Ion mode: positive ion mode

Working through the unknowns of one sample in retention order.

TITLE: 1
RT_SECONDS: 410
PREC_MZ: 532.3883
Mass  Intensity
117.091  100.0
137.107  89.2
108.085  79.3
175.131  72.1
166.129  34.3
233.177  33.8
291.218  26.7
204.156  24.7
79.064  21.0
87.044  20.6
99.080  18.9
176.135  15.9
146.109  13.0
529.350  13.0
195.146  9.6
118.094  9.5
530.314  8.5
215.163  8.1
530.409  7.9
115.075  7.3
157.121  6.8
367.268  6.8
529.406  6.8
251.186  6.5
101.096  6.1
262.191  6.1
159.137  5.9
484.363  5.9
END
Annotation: Small ions: 137.107 C8H13N2+, 117.091 C6H13O2+, 87.044 C4H7O2+. Formula: undetermined. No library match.

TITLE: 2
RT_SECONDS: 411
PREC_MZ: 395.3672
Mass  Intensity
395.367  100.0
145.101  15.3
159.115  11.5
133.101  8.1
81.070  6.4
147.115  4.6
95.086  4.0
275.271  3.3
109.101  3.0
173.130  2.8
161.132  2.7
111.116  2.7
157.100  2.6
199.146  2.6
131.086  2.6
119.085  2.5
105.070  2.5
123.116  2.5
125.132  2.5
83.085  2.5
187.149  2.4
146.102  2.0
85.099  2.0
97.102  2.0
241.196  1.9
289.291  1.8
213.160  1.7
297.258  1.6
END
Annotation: Best ion formula, uncertain: C29H47+. Class: Steroids and steroid derivatives.
Possible structures (probability): Ikshusterol, CCC(CCC(C)C1CCC2C3C(O)C=C4CC(O)CCC4(C)C3CCC12C)C(C)C as [M+H-2H2O]+ (0.19) | Stigmast-4-ene-3,6-diol, CCC(CCC(C)C1CCC2C3CC(O)C4=CC(O)CCC4(C)C3CCC12C)C(C)C as [M+H-2H2O]+ (0.04) | CCC(CCC(C)C1CCC2C3C=CC4=CC=CCC4(C)C3CCC12C)C(C)C as [M+H]+ (0.04) | none of these (0.73)

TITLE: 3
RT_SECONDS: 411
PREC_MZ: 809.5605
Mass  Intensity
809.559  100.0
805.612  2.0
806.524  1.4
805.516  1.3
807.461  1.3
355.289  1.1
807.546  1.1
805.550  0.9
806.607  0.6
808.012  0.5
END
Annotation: Best ion formula, uncertain: C43H83KN2O7P+. Another ion of the same compound would help confirm this.

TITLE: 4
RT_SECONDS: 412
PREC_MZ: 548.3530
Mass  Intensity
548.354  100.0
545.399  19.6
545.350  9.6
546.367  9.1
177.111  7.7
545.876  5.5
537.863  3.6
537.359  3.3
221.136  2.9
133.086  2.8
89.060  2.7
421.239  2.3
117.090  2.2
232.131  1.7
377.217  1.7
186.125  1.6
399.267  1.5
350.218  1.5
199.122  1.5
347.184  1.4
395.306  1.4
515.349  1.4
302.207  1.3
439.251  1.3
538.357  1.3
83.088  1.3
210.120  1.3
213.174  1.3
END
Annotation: Small ions: 133.086 C6H13O3+, 89.060 C4H9O2+. Formula: undetermined. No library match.

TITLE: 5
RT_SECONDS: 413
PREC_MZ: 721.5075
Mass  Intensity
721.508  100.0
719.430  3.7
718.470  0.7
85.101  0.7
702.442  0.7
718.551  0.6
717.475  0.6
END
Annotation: Best ion formula, uncertain: C36H74NaO12+. Another ion of the same compound would help confirm this.

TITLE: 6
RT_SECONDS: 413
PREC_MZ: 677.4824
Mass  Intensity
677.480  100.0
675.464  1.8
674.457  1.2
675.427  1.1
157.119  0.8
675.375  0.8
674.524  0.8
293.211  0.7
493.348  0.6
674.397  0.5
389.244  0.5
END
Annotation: Best ion formula, uncertain: C34H70NaO11+. Another ion of the same compound would help confirm this.

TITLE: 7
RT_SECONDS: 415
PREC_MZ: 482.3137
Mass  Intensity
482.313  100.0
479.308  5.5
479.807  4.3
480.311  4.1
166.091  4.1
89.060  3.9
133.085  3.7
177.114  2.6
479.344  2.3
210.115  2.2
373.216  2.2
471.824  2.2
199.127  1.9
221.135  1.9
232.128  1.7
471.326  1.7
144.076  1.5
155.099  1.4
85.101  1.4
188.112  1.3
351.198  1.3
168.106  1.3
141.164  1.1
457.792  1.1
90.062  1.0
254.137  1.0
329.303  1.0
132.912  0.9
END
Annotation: Small ions: 144.076 C5H10N3O2+, 89.060 C4H9O2+, 85.101 C6H13+. Often a marker: 89.060 (polyethylene glycol unit); isomers are possible. Formula: undetermined. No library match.

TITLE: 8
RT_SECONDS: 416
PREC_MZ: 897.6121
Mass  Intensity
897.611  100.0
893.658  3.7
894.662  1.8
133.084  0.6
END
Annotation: Best ion formula, uncertain: C44H90NaO16+. Another ion of the same compound would help confirm this.

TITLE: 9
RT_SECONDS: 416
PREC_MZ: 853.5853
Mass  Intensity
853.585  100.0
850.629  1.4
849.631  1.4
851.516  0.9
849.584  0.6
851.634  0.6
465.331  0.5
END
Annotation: Best ion formula, uncertain: C42H86NaO15+. Another ion of the same compound would help confirm this.

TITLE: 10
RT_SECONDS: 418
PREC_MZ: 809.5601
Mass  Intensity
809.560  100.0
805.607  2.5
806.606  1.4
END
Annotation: Best ion formula, uncertain: C40H82NaO14+. Another ion of the same compound would help confirm this.

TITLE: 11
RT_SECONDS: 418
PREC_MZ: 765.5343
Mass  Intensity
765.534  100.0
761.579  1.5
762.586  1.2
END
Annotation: Best ion formula, uncertain: C38H78NaO13+. Another ion of the same compound would help confirm this.

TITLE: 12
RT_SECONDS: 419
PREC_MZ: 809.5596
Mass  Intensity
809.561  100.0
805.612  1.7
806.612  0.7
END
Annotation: Best ion formula, uncertain: C40H82NaO14+. Another ion of the same compound would help confirm this.

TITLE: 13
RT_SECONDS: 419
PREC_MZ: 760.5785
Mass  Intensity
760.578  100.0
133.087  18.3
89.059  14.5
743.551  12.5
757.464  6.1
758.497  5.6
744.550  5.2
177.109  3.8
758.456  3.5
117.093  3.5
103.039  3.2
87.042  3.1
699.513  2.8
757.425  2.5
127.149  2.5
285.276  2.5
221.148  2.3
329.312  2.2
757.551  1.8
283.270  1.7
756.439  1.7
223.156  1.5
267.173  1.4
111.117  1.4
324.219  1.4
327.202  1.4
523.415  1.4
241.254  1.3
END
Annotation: Losses from the precursor: NH3 to 743.551. Ion C38H82NO13+, likely [M+NH4]+ of C38H78O13; structure open.

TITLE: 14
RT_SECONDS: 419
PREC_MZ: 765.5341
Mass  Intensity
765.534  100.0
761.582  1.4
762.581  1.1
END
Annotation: Best ion formula, uncertain: C38H78NaO13+. Another ion of the same compound would help confirm this.

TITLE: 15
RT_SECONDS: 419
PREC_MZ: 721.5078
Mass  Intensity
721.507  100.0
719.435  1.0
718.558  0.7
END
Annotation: Ion formula C36H74NaO12+; adduct and structure open. Another ion of the same compound would help confirm this.

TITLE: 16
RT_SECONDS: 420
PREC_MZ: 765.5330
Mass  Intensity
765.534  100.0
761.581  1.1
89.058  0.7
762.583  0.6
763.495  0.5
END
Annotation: Ion formula C38H78NaO13+; adduct and structure open. Another ion of the same compound would help confirm this.

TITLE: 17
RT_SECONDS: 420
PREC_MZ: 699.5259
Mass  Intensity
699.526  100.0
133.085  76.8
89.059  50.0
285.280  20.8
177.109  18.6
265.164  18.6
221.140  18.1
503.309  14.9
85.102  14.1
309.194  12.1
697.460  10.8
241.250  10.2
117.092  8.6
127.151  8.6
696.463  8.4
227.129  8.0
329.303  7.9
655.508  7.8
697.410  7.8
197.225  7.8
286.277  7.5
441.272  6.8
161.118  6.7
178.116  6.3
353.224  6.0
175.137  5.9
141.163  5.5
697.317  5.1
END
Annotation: Best ion formula, uncertain: C36H75O12+. This scan alone may not settle the call.

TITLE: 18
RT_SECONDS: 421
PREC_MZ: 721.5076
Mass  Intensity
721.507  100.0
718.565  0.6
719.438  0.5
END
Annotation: Ion formula C36H74NaO12+; adduct and structure open. Another ion of the same compound would help confirm this.

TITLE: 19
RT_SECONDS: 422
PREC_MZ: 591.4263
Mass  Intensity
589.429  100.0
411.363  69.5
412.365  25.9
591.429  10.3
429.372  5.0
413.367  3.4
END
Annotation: Losses from the precursor: C6H12O6 to 411.363. Ion C35H59O7+, likely [M+H]+ of C35H58O7; structure open. Some main peaks are unassigned, so the spectrum may be mixed.
